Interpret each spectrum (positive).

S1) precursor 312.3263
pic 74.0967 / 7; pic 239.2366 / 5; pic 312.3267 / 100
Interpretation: Likely formula C20H41NO ([M+H]+, ion C20H42NO+). This scan alone may not settle the call. RT 867 s.
Peak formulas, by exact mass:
74.0967 C4H12N+
239.2366 C16H31O+
312.3267 C20H42NO+ (precursor)
Ranked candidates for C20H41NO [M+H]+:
N,N-diethylhexadecanamide, CCCCCCCCCCCCCCCC(=O)N(CC)CC (0.30)
none of these (0.70)

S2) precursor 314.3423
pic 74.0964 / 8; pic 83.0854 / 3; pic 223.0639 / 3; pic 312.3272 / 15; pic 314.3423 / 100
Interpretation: The ion is C20H44NO+. RT 865 s.

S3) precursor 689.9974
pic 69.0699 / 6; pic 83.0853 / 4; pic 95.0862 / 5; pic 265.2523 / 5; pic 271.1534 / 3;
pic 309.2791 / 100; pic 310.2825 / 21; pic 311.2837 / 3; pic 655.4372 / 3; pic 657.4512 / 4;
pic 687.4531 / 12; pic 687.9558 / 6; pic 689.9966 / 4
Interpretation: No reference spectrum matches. Formula: undetermined. Low-mass fragments fit 95.0862 C7H11+, 69.0699 C5H9+. RT 1568 s.

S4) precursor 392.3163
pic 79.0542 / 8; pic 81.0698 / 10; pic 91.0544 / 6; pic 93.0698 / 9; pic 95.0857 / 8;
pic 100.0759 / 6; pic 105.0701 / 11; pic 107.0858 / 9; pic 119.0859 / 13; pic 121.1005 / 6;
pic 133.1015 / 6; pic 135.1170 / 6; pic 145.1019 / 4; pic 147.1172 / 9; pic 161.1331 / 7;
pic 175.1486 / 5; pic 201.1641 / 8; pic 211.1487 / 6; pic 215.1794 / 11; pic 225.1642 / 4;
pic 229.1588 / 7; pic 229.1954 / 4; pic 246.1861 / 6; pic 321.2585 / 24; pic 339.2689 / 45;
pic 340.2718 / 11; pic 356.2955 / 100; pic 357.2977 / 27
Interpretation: Tentatively CC(CCC(N)=O)C1CCC2C3CCC4CC(O)CCC4(C)C3CC(O)C12C or a related isomer (C24H41NO3, [M+H]+). Likely class: Steroids and steroid derivatives. RT 829 s.
Peak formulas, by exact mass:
79.0542 C6H7+
81.0698 C6H9+
91.0544 C7H7+
93.0698 C7H9+
95.0857 C7H11+
100.0759 C5H10NO+
105.0701 C8H9+
107.0858 C8H11+
119.0859 C9H11+
121.1005 C9H13+
133.1015 C10H13+
135.1170 C10H15+
145.1019 C11H13+
147.1172 C11H15+
161.1331 C12H17+
175.1486 C13H19+
201.1641 C15H21+
211.1487 C16H19+
215.1794 C16H23+
229.1954 C17H25+
246.1861 C16H24NO+
321.2585 C24H33+
339.2689 C24H35O+
356.2955 C24H38NO+
Ranked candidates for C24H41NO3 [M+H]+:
CC(CCC(N)=O)C1CCC2C3CCC4CC(O)CCC4(C)C3CC(O)C12C (0.38)
CC(CCC(N)=O)C1CCC2C3C(O)CC4CC(O)CCC4(C)C3CCC12C (0.11)
none of these (0.51)

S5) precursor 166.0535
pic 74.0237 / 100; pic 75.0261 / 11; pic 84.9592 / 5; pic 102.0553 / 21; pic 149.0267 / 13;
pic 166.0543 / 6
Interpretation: [M+H]+ of C5H11NO3S, probably Methionine sulfoxide, C[S+]([O-])CCC(N)C(=O)O. Likely class: Carboxylic acids and derivatives. RT 75 s.
Peak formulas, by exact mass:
74.0237 C2H4NO2+
102.0553 C4H8NO2+ from *CCC(N)C(=O)O
149.0267 C5H9O3S+
166.0543 C5H12NO3S+ (precursor)
Ranked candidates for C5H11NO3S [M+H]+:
Methionine sulfoxide, C[S+]([O-])CCC(N)C(=O)O (0.85)
none of these (0.15)

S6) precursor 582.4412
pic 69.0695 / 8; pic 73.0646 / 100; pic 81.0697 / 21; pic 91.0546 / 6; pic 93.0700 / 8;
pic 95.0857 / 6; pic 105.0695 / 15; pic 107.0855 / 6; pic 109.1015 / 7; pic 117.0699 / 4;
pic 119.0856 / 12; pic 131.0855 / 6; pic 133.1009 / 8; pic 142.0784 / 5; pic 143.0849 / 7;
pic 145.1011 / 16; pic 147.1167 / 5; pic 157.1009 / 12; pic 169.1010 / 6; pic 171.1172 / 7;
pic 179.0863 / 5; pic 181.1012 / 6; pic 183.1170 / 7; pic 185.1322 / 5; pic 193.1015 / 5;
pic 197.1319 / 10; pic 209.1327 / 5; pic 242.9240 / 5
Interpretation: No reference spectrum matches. Formula: undetermined. Low-mass fragments fit 171.1172 C13H15+, 169.1010 C13H13+, 157.1009 C12H13+, 145.1011 C11H13+, 143.0849 C11H11+, 133.1009 C10H13+, 131.0855 C10H11+, 119.0856 C9H11+, 109.1015 C8H13+, 107.0855 C8H11+, 105.0695 C8H9+, 95.0857 C7H11+, 93.0700 C7H9+, 91.0546 C7H7+, 81.0697 C6H9+, 69.0695 C5H9+. RT 1393 s.

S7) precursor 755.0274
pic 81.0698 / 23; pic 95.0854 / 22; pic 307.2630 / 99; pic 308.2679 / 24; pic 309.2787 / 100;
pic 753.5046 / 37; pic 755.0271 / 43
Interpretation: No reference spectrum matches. Formula: undetermined. Low-mass fragments fit 95.0854 C7H11+, 81.0698 C6H9+. RT 1528 s.

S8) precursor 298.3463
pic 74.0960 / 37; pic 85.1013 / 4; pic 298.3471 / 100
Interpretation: The ion is C20H44N+. Likely class: Organonitrogen compounds. RT 977 s.
Peak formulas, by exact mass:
74.0960 C4H12N+
85.1013 C6H13+
298.3471 C20H44N+ (precursor)

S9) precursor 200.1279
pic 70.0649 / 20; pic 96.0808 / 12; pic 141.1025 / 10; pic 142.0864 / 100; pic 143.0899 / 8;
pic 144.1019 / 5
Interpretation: Tentatively CC(=O)CC(C)N1CCCC1C(=O)O (C10H17NO3, [M+H]+). RT 125 s.
Peak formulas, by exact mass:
70.0649 C4H8N+
96.0808 C6H10N+
142.0864 C7H12NO2+
144.1019 C7H14NO2+
Ranked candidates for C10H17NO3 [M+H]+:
CC(=O)CC(C)N1CCCC1C(=O)O (0.67)
CC(=O)CC1CCCC(C(=O)O)N1C (in silico) (0.03)
none of these (0.30)

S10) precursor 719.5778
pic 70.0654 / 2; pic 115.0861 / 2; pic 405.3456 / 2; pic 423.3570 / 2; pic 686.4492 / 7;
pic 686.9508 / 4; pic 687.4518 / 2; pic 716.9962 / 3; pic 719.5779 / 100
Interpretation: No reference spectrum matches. Formula: undetermined. Low-mass fragments fit 115.0861 C5H11N2O+, 70.0654 C4H8N+. Commonly read as 70.0654 (proline immonium), though other structures fit. RT 1579 s.

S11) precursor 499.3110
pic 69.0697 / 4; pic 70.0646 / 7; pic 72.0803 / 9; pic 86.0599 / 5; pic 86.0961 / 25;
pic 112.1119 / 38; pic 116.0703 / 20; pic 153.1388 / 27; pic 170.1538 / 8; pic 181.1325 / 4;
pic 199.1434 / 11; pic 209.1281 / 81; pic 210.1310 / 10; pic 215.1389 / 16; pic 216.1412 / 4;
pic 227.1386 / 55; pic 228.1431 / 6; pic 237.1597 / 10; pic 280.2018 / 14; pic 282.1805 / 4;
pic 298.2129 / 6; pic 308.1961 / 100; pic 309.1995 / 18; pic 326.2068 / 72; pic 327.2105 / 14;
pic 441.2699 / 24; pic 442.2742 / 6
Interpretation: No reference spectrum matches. Formula: undetermined. Low-mass fragments fit 153.1388 C9H17N2+, 116.0703 C5H10NO2+, 112.1119 C7H14N+, 86.0961 C5H12N+, 86.0599 C4H8NO+, 72.0803 C4H10N+, 70.0646 C4H8N+. Commonly read as 86.0961 (leucine or isoleucine immonium), though other structures fit. RT 461 s.

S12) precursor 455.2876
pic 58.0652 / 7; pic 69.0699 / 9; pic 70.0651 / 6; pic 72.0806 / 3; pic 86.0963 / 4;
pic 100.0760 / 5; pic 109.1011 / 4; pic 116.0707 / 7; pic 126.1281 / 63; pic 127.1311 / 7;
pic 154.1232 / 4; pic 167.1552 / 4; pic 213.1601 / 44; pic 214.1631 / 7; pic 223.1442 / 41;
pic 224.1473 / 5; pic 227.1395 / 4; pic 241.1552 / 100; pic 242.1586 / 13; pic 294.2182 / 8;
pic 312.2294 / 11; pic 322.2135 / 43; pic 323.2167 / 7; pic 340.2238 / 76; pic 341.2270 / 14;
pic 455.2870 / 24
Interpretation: Likely formula C22H38N4O6 ([M+H]+, ion C22H39N4O6+). This scan alone may not settle the call. RT 499 s.
Peak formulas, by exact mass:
58.0652 C3H8N+
69.0699 C5H9+
70.0651 C4H8N+
100.0760 C5H10NO+
109.1011 C8H13+
116.0707 C5H10NO2+
126.1281 C8H16N+
213.1601 C11H21N2O2+
223.1442 C12H19N2O2+
227.1395 C11H19N2O3+
241.1552 C12H21N2O3+
294.2182 C16H28N3O2+
312.2294 C16H30N3O3+
322.2135 C17H28N3O3+
340.2238 C17H30N3O4+
455.2870 C22H39N4O6+ (precursor)

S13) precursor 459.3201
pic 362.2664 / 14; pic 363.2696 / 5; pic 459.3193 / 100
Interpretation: Best ion formula, uncertain: C25H44N2NaO4+. RT 1075 s.
Peak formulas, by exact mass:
362.2664 C20H37NNaO3+
459.3193 C25H44N2NaO4+ (precursor)

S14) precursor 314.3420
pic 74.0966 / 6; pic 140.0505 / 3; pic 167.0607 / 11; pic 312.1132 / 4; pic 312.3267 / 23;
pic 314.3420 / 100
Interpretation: The ion is C20H44NO+. RT 834 s.

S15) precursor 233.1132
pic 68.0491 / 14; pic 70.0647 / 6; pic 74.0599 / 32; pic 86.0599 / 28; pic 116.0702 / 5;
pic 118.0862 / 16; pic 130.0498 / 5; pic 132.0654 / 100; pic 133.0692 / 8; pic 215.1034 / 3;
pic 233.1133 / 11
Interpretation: Tentatively Threonylhydroxyproline, CC(O)C(N)C(=O)N1CC(O)CC1C(=O)O or a related isomer (C9H16N2O5, [M+H]+). Likely class: Carboxylic acids and derivatives. RT 78 s.
Peak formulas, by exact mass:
68.0491 C4H6N+
70.0647 C4H8N+
74.0599 C3H8NO+
86.0599 C4H8NO+
116.0702 C5H10NO2+
118.0862 C5H12NO2+
130.0498 C5H8NO3+
132.0654 C5H10NO3+
233.1133 C9H17N2O5+ (precursor)
Ranked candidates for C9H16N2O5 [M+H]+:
Threonylhydroxyproline, CC(O)C(N)C(=O)N1CC(O)CC1C(=O)O (0.61)
CC(O)C(N)C(=O)OC1CCNC1C(=O)O (0.04)
O=C(O)C(CCO)NC(=O)C1CC(O)CN1 (0.03)
none of these (0.32)

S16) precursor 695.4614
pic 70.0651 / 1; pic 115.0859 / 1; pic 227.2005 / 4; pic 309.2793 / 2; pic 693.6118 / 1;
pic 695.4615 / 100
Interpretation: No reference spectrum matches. Formula: undetermined. Low-mass fragments fit 115.0859 C5H11N2O+, 70.0651 C4H8N+. Commonly read as 70.0651 (proline immonium), though other structures fit. RT 1438 s.

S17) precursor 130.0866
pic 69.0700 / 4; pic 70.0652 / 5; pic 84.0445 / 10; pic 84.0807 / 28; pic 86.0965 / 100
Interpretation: Likely formula C6H11NO2 ([M+H]+, ion C6H12NO2+). RT 98 s.
Peak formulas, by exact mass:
69.0700 C5H9+
70.0652 C4H8N+
84.0445 C4H6NO+
84.0807 C5H10N+
86.0965 C5H12N+

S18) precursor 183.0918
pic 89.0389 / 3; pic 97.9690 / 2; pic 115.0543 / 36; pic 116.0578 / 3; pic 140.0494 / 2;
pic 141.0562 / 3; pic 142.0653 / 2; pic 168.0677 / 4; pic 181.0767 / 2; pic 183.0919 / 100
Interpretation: [M+H]+ of C12H10N2, probably Harman, Cc1nccc2c1[nH]c1ccccc12. RT 487 s.
Peak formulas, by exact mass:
89.0389 C7H5+
115.0543 C9H7+
140.0494 C10H6N+
142.0653 C10H8N+
168.0677 C11H8N2+•
183.0919 C12H11N2+ (precursor)
Ranked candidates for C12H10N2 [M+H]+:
Harman, Cc1nccc2c1[nH]c1ccccc12 (0.80)
none of these (0.20)

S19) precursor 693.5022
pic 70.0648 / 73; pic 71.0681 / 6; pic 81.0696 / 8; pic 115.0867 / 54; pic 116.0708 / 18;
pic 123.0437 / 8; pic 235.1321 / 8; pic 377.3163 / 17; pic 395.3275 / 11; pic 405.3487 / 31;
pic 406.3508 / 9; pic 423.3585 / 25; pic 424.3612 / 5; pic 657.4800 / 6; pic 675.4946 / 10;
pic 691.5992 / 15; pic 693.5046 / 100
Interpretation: Best ion formula, uncertain: C35H65N8O6+. RT 1061 s.
Peak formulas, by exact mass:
70.0648 C4H8N+
81.0696 C6H9+
115.0867 C5H11N2O+
116.0708 C5H10NO2+
123.0437 C7H7O2+
235.1321 C14H19O3+
395.3275 C23H43N2O3+
405.3487 C25H45N2O2+
657.4800 C35H61N8O4+
675.4946 C35H63N8O5+
693.5046 C35H65N8O6+ (precursor)

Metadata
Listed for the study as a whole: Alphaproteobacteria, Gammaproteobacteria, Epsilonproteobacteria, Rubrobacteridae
Mass spectrometer: maXis
Method: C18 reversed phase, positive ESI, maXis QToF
Material: bacterial cells
Extract: acetone extract of biomass
Title: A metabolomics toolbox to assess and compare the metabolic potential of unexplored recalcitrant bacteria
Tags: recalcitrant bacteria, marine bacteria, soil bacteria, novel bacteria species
